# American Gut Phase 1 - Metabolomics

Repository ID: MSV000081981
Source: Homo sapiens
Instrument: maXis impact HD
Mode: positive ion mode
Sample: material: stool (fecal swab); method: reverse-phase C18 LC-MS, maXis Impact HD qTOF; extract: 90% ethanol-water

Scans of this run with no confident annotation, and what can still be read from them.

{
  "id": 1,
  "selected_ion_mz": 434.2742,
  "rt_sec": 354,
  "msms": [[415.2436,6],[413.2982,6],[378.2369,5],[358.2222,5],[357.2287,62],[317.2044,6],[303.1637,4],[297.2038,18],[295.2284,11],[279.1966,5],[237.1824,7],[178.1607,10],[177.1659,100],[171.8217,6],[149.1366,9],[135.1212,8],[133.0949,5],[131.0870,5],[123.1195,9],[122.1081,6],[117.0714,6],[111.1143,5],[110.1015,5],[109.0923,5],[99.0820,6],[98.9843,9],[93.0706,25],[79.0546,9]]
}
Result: C21H40NO8+; most likely C21H36O8 as [M+NH4]+. No structure assigned.

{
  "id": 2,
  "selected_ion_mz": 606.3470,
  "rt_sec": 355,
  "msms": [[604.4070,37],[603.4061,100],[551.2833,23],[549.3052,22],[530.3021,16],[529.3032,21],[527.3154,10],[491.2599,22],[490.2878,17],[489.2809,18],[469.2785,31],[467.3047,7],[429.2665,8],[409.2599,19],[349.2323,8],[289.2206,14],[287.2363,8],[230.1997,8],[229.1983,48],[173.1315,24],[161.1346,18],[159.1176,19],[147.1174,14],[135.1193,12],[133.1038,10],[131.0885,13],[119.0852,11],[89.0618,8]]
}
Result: Tentative composition C29H52NO12+. A better scan would help confirm this.

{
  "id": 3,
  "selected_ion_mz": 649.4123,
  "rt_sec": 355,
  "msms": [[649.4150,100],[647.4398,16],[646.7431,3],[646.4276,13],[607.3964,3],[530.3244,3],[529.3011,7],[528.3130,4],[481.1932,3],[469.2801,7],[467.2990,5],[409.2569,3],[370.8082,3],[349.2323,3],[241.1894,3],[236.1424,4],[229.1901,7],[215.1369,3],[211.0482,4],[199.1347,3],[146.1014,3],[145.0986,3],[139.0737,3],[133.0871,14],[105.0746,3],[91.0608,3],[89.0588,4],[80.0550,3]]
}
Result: Composition C31H62NaO12+; not identified further. This ion alone may not settle the call.

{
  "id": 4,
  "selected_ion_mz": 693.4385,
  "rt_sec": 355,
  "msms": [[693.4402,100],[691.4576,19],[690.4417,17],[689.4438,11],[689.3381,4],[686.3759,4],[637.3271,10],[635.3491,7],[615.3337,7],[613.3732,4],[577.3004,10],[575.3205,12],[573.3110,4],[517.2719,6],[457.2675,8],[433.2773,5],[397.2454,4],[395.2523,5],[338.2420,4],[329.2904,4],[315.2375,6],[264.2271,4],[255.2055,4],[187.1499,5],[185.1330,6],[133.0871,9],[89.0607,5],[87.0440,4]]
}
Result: Low-mass fragments fit 87.0440 C4H7O2+. No confident formula. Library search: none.

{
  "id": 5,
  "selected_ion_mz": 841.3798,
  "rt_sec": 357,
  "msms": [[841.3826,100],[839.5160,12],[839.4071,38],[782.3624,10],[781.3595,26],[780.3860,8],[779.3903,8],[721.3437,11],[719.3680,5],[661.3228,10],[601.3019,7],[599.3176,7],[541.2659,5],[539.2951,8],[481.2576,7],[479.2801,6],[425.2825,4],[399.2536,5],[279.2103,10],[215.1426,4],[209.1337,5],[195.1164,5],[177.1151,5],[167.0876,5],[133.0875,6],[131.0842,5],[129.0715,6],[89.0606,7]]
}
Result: Neutral losses: C2H4O2 to 781.3595. No confident formula. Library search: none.

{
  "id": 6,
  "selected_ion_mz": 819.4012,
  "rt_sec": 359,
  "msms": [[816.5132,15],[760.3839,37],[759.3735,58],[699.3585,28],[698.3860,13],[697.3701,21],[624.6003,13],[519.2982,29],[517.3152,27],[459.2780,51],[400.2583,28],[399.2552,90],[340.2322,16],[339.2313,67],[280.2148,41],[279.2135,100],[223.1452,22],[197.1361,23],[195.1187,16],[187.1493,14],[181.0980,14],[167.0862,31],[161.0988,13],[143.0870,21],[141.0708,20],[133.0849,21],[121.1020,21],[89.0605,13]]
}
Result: Tentative composition C39H63O18+. A better scan would help confirm this.

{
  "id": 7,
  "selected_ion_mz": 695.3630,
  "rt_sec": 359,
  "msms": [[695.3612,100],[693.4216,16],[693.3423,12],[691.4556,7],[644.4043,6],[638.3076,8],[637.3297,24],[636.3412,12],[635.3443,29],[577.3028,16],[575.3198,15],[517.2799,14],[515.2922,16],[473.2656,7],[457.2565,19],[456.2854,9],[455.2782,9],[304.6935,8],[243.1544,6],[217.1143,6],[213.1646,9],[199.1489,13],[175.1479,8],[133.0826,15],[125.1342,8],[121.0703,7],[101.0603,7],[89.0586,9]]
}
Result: Tentative composition C36H55O13+. A better scan would help confirm this.

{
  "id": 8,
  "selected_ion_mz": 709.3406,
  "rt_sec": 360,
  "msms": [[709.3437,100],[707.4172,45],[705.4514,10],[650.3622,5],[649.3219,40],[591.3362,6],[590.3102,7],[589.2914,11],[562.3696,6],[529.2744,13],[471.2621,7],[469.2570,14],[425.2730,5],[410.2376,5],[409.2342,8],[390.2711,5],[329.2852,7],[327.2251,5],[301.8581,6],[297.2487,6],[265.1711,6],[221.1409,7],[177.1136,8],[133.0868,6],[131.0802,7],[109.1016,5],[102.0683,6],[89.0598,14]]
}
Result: Tentative composition C34H54NaO14+. A better scan would help confirm this.

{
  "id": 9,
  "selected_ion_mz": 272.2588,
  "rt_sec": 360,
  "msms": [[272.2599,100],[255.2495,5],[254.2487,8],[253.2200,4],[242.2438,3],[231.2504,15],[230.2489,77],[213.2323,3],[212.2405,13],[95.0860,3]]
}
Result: Composition C16H34NO2+; not identified further. A better scan would help confirm this.

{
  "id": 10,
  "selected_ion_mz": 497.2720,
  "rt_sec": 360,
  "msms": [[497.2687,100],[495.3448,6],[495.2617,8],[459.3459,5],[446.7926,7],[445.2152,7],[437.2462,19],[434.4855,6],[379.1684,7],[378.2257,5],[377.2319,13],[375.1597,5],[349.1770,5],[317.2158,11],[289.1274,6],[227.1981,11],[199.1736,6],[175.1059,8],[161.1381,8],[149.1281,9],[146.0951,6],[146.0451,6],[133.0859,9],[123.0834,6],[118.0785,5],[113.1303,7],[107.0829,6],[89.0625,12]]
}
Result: Low-mass fragments fit 149.1281 C6H17N2O2+. No confident formula. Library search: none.

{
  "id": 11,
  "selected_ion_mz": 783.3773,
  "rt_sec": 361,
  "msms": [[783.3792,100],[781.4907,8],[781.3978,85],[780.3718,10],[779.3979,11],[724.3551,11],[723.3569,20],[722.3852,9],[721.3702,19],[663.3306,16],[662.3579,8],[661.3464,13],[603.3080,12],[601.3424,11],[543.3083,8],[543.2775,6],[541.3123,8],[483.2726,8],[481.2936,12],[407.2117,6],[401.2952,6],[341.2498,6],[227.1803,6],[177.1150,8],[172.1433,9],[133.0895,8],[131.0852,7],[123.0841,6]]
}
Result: Neutral losses: C2H4O2 to 723.3569. Low-mass fragments fit 172.1433 C8H18N3O+, 131.0852 C10H11+. No confident formula. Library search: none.

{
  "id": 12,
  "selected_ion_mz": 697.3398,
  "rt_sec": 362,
  "msms": [[697.3407,100,"C33H54NaO14+ precursor"],[695.4232,4],[695.3600,35],[638.3228,6],[637.3172,23,"C31H50NaO12+"],[635.3439,6],[578.3433,2],[578.2977,3],[577.2980,13],[575.3261,3,"C25H51O14+"],[518.2791,3],[517.2761,8,"C27H42NaO8+"],[515.2938,4,"C28H44NaO7+"],[458.2539,2],[457.2576,7,"C25H38NaO6+"],[455.2744,2,"C26H40NaO5+"],[397.2368,5],[315.2327,2,"C21H31O2+"],[255.2115,5,"C19H27+"],[199.1488,2,"C15H19+"],[171.1184,2],[159.1167,2,"C12H15+"],[147.1150,2],[147.0827,2],[135.1188,2],[133.0877,3],[131.0838,2],[117.0713,2]]
}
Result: Tentative composition C33H54NaO14+. A better scan would help confirm this. (p = 0.76)

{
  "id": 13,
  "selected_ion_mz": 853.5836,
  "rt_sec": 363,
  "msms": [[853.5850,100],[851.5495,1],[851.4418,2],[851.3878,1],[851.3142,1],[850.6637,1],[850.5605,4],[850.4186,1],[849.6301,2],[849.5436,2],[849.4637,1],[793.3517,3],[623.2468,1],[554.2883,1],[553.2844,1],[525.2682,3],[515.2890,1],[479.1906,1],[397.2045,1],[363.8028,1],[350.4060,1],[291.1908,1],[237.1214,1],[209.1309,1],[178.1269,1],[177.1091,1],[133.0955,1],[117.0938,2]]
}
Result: Tentative composition C42H86NaO15+. This ion alone may not settle the call.

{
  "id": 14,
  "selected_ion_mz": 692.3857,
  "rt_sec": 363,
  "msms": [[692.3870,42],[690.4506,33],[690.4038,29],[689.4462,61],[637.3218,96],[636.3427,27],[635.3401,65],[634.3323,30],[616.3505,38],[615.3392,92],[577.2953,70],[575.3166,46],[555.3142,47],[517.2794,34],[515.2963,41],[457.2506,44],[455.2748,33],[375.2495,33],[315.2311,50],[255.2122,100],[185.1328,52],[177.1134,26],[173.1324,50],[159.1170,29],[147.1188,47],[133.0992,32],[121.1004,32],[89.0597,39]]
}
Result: Tentative composition C33H58NO14+. A better scan would help confirm this.

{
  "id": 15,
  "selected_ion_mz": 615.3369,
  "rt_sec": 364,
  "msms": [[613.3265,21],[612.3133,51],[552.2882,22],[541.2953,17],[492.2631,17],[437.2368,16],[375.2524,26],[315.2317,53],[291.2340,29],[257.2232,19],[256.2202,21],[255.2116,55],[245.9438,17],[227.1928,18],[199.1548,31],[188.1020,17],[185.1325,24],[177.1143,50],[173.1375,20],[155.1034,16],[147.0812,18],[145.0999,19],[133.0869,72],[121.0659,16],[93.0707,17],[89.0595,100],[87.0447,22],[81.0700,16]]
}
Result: Low-mass fragments fit 89.0595 C4H9O2+, 87.0447 C4H7O2+, 81.0700 C6H9+. Possible markers: 89.0595 (polyethylene glycol unit). No confident formula. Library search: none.

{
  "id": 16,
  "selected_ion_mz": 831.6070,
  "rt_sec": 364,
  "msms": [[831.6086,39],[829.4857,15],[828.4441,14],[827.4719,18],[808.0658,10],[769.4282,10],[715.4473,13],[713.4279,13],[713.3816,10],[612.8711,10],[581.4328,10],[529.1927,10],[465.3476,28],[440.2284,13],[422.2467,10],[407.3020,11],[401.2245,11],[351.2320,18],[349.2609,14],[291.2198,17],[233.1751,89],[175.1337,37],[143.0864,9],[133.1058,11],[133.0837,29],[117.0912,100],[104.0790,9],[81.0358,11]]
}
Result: Composition C42H87O15+; not identified further. A better scan would help confirm this.

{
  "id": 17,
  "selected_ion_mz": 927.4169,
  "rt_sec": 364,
  "msms": [[927.4163,100,"C43H68NaO20+ precursor"],[925.4415,33],[923.5834,3],[923.4482,4],[923.0740,3],[869.4113,7],[868.3978,11],[867.4068,19],[865.4213,6,"C42H66NaO17+"],[807.3811,10,"C41H59O16+"],[805.3933,5,"C40H62NaO15+"],[747.3538,8,"C37H56NaO14+"],[627.3297,5],[567.2994,8],[565.3124,6,"C32H46NaO7+"],[507.2710,4],[425.2708,3],[366.2532,4],[365.2476,5,"C25H33O2+"],[305.2271,12,"C23H29+"],[224.1528,4],[223.1503,5],[201.1270,3,"C14H17O+"],[197.1331,6,"C15H17+"],[183.1064,4],[179.0853,4,"C14H11+"],[145.1035,5],[133.0855,4]]
}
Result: Tentative composition C43H68NaO20+. A better scan would help confirm this. (p = 0.76)

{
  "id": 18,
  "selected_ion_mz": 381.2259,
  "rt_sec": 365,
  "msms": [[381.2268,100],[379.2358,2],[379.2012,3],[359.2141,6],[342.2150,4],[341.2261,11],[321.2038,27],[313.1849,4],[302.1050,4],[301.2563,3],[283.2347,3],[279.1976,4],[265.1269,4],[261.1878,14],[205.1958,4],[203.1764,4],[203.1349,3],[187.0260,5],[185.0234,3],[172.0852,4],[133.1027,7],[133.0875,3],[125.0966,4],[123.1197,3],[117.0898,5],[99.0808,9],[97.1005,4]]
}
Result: Tentative composition C19H34NaO6+. A better scan would help confirm this.

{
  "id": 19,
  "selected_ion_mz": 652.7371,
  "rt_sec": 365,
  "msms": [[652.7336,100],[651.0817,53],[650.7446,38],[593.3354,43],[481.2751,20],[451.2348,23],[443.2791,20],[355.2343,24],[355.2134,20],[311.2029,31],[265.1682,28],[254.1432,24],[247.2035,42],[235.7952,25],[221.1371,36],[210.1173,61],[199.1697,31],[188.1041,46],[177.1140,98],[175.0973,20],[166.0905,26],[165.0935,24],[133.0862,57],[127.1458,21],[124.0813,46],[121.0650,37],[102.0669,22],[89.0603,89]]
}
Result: Low-mass fragments fit 121.0650 C8H9O+, 89.0603 C4H9O2+. Possible markers: 89.0603 (polyethylene glycol unit). No confident formula. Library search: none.
